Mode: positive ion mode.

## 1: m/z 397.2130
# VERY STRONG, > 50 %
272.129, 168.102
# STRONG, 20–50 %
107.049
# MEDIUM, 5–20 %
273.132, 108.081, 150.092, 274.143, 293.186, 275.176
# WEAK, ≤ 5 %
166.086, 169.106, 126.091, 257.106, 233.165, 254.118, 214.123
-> Tentative formulas, best first: C23H29N2O4+, score 0.51. If right, neutral C23H28N2O4, [M+H]+. If C23H29N2O4+: fragment formulas: 293.186 C16H25N2O3+, 275.176 C16H23N2O2+, 274.143 C16H20NO3+, 272.129 C16H18NO3+, 168.102 C9H14NO2+, 166.086 C9H12NO2+, 150.092 C9H12NO+, 108.081 C7H10N+, 107.049 C7H7O+. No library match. Elutes at 4.0 min.

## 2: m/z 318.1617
# VERY STRONG, > 50 %
180.101 [C10H14NO2+]
# STRONG, 20–50 %
137.060 [C8H9O2+], 224.060, 242.071, 107.050
# MEDIUM, 5–20 %
138.092 [C8H12NO+], 119.087, 147.118 [C8H16FO+], 181.106, 206.050, 121.101 [C9H13+], 81.071 [C6H9+], 203.143 [C14H19O+], 295.140, 93.069, 105.069 [C8H9+], 316.350, 109.101 [C8H13+]
-> Likely formula C17H20FN3O2 ([M+H]+, ion C17H21FN3O2+). Elutes at 4.7 min.
Structure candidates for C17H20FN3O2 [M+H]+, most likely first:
CC(C)c1ccoc1C(=O)N1CCN(c2ccc(F)cn2)CC1 0.39
none of these 0.61

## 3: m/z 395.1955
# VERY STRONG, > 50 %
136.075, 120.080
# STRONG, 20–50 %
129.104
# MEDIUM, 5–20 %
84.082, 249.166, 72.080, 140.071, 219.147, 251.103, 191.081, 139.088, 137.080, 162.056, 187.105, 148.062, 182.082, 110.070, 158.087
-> By mass alone: 84.082 C5H10N+, 72.080 C4H10N+. Possible markers: 84.082 (lysine or pipecolate immonium). No formula scored well. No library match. Elutes at 1.5 min.

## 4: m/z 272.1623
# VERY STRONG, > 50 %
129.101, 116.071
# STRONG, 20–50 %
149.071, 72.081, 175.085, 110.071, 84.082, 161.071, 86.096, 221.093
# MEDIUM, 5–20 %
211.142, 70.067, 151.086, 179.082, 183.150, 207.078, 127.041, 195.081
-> By mass alone: 116.071 C5H10NO2+, 110.071 C5H8N3+, 86.096 C5H12N+, 84.082 C5H10N+, 72.081 C4H10N+. Possible markers: 110.071 (histidine immonium), 86.096 (leucine or isoleucine immonium), 84.082 (lysine or pipecolate immonium). No formula scored well. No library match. Elutes at 0.8 min.

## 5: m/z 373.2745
# VERY STRONG, > 50 %
268.264, 145.101 [C11H13+]
# STRONG, 20–50 %
147.117 [C11H15+], 355.264 [C24H35O2+], 309.260 [C23H33+], 269.267, 199.149 [C15H19+], 161.132 [C12H17+], 159.117 [C12H15+], 107.085 [C8H11+]
# MEDIUM, 5–20 %
149.132 [C11H17+], 133.101 [C10H13+], 213.163 [C16H21+], 201.165 [C15H21+], 215.180 [C16H23+], 227.179 [C17H23+], 357.280, 105.070 [C8H9+]
-> Tentative composition C24H37O3+. Elutes at 4.9 min.

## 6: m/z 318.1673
# VERY STRONG, > 50 %
173.129 [C8H17N2O2+]
# STRONG, 20–50 %
86.097 [C5H12N+], 159.077 [C6H11N2O3+], 84.044 [C4H6NO+], 132.102 [C6H14NO2+], 129.102 [C6H13N2O+], 128.108 [C7H14NO+], 143.117, 141.066 [C6H9N2O2+], 116.070 [C5H10NO2+], 102.056, 72.082 [C4H10N+], 84.080 [C5H10N+], 110.072 [C5H8N3+]
# MEDIUM, 5–20 %
124.040 [C6H6NO2+], 101.070 [C4H9N2O+], 120.081, 136.077
-> Likely formula C13H23N3O6 ([M+H]+, ion C13H24N3O6+). A better scan would help confirm this. Elutes at 1.0 min.

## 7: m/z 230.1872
# VERY STRONG, > 50 %
100.076 [C5H10NO+]
# MEDIUM, 5–20 %
114.092 [C6H12NO+], 142.086 [C7H12NO2+], 230.190, 112.051 [C4H6N3O+], 184.108, 70.066 [C4H8N+], 152.070, 86.098, 127.088, 133.031, 110.023 [C5H4NO2+], 101.078, 116.072 [C5H10NO2+], 95.061 [C5H7N2+], 158.094, 84.081 [C5H10N+], 84.045 [C4H6NO+]
-> Tentative composition C11H24N3O2+. Elutes at 0.3 min.

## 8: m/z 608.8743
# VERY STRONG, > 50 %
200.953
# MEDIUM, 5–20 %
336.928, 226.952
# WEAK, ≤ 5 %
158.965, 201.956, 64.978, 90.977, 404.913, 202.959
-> Likely inorganic or metal-containing ion. Elutes at 8.5 min.

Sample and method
Organism or sample type: Homo sapiens
Acquired on: maXis
Material: homogenized human fecal material
Method: positive polarity, maXis Q-TOF
Project: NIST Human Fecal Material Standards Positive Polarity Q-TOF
